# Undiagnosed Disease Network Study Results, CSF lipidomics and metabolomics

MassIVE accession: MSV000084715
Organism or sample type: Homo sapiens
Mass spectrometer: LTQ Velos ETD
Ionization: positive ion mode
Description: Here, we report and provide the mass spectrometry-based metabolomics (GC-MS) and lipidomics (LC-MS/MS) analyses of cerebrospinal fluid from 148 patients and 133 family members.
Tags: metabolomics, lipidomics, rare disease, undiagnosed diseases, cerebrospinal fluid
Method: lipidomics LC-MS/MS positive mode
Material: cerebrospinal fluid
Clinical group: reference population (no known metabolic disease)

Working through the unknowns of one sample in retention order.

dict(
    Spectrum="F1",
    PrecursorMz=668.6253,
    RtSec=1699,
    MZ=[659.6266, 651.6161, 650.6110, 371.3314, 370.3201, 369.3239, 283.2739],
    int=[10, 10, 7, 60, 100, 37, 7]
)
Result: Best ion formula, uncertain: C45H80NO2+. What was isolated is the M+2 isotope of that ion.

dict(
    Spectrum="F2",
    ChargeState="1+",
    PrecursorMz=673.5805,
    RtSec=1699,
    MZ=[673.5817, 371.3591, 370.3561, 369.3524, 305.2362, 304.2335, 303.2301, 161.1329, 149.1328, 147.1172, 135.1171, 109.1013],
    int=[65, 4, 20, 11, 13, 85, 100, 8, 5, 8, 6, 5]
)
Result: By mass alone: 161.1329 C12H17+, 147.1172 C11H15+, 135.1171 C10H15+.

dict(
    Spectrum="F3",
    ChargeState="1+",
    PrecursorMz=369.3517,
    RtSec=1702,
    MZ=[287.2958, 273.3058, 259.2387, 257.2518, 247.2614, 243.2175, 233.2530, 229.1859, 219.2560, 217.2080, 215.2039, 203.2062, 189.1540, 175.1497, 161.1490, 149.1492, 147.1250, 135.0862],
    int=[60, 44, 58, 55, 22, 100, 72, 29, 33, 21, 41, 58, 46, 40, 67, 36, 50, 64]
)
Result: Ion formula C27H45+; adduct and structure open. A better scan would help confirm this. Some main peaks are unassigned, so the spectrum may be mixed.

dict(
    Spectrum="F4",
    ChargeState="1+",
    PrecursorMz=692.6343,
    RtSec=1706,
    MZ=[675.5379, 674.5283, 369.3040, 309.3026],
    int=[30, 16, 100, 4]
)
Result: Best ion formula, uncertain: C47H82NO2+. (p = 0.51).
Annotated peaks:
369.3040 C25H39NO+•

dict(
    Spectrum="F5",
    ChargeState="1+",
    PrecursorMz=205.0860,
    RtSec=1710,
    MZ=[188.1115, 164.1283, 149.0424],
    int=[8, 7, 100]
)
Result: Best ion formula, uncertain: C12H13O3+. Some main peaks are unassigned, so the spectrum may be mixed.

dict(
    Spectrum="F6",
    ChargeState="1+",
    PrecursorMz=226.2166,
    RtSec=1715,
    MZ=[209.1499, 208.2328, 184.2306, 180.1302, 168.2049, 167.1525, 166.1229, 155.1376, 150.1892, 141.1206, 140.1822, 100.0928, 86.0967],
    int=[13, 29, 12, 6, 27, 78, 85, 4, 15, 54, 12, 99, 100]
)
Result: By mass alone: 86.0967 C5H12N+.

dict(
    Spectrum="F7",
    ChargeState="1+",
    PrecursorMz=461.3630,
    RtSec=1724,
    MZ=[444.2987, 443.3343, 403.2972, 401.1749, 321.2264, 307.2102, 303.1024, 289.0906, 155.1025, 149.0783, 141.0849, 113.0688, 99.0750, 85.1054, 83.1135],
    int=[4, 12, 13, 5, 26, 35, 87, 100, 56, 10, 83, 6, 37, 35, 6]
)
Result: Best ion formula, uncertain: C29H49O4+. A better scan would help confirm this. Some main peaks are unassigned, so the spectrum may be mixed.

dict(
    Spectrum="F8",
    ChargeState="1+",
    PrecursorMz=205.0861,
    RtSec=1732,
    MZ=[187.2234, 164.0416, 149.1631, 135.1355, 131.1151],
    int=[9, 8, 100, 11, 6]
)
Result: Ion formula C12H13O3+; adduct and structure open. A better scan would help confirm this. Some main peaks are unassigned, so the spectrum may be mixed.

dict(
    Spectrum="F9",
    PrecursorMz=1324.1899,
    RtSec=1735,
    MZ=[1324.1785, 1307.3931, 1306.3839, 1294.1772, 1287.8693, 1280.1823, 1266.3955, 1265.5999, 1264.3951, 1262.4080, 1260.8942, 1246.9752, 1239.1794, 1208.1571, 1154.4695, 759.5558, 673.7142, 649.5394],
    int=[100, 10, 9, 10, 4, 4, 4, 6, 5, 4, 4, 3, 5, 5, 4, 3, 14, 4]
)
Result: Ion formula C90H156NaO4+; adduct and structure open. Another ion of the same compound would help confirm this.

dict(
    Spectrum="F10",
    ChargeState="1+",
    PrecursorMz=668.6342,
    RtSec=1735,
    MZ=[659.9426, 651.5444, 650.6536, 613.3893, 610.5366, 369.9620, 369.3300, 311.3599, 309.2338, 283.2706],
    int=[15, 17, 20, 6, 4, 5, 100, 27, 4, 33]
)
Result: Ion formula C45H82NO2+; adduct and structure open. A better scan would help confirm this. Some main peaks are unassigned, so the spectrum may be mixed.

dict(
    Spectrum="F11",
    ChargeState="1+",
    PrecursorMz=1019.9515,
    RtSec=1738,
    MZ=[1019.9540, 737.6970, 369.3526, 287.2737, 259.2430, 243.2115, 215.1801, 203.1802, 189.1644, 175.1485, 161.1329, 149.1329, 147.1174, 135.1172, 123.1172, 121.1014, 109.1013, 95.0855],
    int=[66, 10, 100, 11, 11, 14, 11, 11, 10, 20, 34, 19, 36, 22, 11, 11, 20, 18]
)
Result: By mass alone: 161.1329 C12H17+, 149.1329 C11H17+, 147.1174 C11H15+, 135.1172 C10H15+, 123.1172 C9H15+, 121.1014 C9H13+, 109.1013 C8H13+, 95.0855 C7H11+.

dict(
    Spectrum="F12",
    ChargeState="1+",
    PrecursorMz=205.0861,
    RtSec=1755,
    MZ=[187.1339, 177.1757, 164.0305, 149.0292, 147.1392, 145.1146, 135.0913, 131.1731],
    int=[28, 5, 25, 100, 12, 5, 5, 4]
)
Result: Best ion formula, uncertain: C12H13O3+. A better scan would help confirm this. Some main peaks are unassigned, so the spectrum may be mixed.

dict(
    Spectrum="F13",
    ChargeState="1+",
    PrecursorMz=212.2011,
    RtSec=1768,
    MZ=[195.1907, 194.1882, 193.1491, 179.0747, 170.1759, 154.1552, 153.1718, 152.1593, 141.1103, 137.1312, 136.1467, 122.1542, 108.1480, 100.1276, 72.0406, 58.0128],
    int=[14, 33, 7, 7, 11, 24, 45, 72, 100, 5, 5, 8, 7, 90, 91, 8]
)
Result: Best ion formula, uncertain: C13H26NO+.

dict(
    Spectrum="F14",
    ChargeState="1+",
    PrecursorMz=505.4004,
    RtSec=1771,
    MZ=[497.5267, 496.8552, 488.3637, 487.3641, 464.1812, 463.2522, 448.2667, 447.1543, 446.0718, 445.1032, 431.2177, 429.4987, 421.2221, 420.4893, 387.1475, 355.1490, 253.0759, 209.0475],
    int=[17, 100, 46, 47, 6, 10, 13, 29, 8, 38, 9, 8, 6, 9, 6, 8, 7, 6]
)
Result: Best ion formula, uncertain: C30H53N2O4+. A better scan would help confirm this.

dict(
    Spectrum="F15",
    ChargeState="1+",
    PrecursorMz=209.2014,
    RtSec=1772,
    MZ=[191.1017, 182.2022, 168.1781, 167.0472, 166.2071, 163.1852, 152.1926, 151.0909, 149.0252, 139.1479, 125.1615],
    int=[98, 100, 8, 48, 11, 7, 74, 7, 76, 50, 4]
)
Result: Ion formula C13H25N2+; adduct and structure open. A better scan would help confirm this.

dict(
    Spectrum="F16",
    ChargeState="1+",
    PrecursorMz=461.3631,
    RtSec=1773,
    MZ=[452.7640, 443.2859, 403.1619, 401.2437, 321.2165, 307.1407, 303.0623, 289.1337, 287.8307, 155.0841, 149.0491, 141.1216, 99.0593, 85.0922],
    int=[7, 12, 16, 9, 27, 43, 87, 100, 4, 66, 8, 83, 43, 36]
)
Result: Best ion formula, uncertain: C29H49O4+. A better scan would help confirm this. Some main peaks are unassigned, so the spectrum may be mixed.

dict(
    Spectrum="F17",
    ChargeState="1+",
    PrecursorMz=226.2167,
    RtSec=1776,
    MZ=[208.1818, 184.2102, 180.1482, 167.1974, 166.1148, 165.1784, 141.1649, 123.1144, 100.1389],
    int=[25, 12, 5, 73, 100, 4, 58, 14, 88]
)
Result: Best ion formula, uncertain: C14H28NO+. A better scan would help confirm this.

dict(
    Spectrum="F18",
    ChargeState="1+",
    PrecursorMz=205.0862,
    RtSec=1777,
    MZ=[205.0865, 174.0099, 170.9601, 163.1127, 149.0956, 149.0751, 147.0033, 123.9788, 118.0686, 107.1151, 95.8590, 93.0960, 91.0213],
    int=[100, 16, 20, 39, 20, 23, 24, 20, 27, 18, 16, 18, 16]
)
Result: Best ion formula, uncertain: C12H13O3+. A better scan would help confirm this.

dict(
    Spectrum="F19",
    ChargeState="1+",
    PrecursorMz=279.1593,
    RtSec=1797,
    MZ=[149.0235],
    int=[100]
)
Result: Likely formula C16H22O4 ([M+H]+, ion C16H23O4+). (p = 0.74).
Possible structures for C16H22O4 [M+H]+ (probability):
Diisobutyl phthalate, CC(C)COC(=O)c1ccccc1C(=O)OCC(C)C, p=0.30
Dibutyl phthalate, CCCCOC(=O)c1ccccc1C(=O)OCCCC, p=0.08
Octyl hydrogen phthalate, CCCCCCCCOC(=O)c1ccccc1C(=O)O, p=0.06
not listed, p=0.56
Annotated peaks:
149.0235 C8H5O3+

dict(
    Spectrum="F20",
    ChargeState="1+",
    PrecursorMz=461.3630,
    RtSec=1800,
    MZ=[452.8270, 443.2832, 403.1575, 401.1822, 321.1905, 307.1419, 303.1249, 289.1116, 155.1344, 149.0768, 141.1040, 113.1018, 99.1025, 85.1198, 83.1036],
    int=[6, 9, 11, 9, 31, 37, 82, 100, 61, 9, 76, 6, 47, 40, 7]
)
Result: Best ion formula, uncertain: C29H49O4+. Another ion of the same compound would help confirm this. Some main peaks are unassigned, so the spectrum may be mixed.

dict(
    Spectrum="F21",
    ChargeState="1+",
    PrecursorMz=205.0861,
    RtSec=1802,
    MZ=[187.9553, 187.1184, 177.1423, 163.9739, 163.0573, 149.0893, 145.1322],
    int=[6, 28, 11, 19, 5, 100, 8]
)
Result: Best ion formula, uncertain: C12H13O3+. A better scan would help confirm this. Some main peaks are unassigned, so the spectrum may be mixed.

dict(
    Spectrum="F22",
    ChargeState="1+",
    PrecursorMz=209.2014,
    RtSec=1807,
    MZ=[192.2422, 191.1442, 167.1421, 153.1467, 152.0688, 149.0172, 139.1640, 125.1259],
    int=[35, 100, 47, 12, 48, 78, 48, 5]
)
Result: Likely siloxane background ion. A better scan would help confirm this. (p = 0.93)

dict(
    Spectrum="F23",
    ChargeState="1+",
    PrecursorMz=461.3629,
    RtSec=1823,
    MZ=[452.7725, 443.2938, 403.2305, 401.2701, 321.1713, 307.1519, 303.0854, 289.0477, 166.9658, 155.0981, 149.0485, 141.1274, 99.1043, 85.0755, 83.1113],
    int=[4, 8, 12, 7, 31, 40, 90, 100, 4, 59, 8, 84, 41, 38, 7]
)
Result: By mass alone: 141.1274 C9H17O+, 85.0755 C4H9N2+.

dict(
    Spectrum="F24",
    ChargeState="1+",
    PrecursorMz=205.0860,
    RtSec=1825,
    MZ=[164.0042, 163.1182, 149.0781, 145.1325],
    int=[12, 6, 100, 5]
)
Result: Ion formula C12H13O3+; adduct and structure open. A better scan would help confirm this. Some main peaks are unassigned, so the spectrum may be mixed.

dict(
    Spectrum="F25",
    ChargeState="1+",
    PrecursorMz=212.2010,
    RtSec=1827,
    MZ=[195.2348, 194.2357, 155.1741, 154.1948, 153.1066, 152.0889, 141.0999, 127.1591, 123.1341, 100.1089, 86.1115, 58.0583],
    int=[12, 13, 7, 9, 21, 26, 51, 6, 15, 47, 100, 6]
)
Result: Best ion formula, uncertain: C13H26NO+. Some main peaks are unassigned, so the spectrum may be mixed.
